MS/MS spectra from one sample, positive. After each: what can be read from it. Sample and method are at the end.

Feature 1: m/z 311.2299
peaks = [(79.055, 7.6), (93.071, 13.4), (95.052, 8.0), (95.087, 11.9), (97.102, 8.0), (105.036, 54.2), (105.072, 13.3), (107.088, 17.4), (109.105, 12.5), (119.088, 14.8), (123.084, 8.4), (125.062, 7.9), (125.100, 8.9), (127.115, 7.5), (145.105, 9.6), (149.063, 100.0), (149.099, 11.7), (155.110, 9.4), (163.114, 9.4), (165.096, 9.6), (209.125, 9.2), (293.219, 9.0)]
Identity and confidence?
Small ions: 97.102 C7H13+, 95.087 C7H11+, 93.071 C7H9+. RT 4.9 min.

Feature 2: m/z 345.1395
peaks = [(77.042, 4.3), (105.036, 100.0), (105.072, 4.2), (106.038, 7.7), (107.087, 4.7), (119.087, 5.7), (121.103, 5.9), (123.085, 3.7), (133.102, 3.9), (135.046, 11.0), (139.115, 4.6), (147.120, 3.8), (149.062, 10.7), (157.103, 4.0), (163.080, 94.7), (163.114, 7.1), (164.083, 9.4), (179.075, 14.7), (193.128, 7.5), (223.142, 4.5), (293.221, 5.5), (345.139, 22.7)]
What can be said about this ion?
Tentative formulas, best first: C17H21N4O2S+ 0.15. Small ions: 121.103 C9H13+. RT 5.0 min.

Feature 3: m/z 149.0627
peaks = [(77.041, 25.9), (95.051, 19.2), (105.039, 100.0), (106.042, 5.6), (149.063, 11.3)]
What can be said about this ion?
Tentative formulas, best first: C6H13O2S+ 0.32. RT 5.1 min.

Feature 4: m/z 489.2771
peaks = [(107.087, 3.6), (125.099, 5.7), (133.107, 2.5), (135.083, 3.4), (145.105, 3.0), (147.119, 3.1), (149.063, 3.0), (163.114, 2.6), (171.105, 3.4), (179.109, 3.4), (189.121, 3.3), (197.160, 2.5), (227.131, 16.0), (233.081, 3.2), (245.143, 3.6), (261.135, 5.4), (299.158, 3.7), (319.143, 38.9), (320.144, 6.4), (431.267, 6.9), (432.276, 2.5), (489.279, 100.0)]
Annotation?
Small ions: 107.087 C8H11+. RT 5.1 min.

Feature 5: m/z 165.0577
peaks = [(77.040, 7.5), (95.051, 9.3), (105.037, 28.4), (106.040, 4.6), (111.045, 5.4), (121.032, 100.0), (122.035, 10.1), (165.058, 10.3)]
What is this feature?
Tentative formulas, best first: C6H13O3S+ 0.73. If right, neutral C6H12O3S, [M+H]+. Assuming C6H13O3S+: fragment formulas: 121.032 C4H9O2S+, 111.045 C6H7O2+, 105.037 C4H9OS+. Losses from the precursor: C2H4O2 to 105.037. RT 5.1 min.

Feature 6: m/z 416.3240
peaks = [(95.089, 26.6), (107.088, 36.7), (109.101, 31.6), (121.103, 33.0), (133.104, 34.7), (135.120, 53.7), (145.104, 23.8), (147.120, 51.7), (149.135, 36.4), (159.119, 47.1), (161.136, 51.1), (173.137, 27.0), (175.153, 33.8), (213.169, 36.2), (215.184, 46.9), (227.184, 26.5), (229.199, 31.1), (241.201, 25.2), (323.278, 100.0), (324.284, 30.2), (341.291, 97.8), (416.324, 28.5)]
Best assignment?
Losses from the precursor: C2H5NO2 to 341.291. RT 5.2 min.

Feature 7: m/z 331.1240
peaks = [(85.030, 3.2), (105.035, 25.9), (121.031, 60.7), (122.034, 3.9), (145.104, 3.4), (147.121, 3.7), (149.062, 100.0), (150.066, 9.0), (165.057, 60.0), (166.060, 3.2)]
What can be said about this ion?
Tentative formulas, best first: C16H19N4O2S+ 0.16. RT 5.2 min.

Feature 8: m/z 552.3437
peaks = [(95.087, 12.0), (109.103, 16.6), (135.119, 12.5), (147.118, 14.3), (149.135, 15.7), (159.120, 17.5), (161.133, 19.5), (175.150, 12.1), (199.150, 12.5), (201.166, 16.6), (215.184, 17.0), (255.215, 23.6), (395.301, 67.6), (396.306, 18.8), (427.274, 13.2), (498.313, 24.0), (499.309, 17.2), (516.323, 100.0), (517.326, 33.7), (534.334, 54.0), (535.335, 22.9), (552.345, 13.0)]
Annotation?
Assigned ions: 395.301 C24H43O2S+, 255.215 C16H31S+, 161.133 C12H17+, 159.120 C9H19S+. Ion formula probably C30H50NO6S+. Class: Steroids and steroid derivatives. (p = 0.87). RT 5.2 min.

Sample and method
Organism: Homo sapiens
MS platform: maXis
Preparation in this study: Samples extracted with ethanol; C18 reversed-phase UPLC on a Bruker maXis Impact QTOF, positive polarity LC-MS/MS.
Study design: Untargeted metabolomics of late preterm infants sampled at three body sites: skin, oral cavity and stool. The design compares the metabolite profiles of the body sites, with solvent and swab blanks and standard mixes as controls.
Clinical group: healthy late preterm infant
Method: C18 RP-UPLC maXis Impact positive mode
Material: feces
Repository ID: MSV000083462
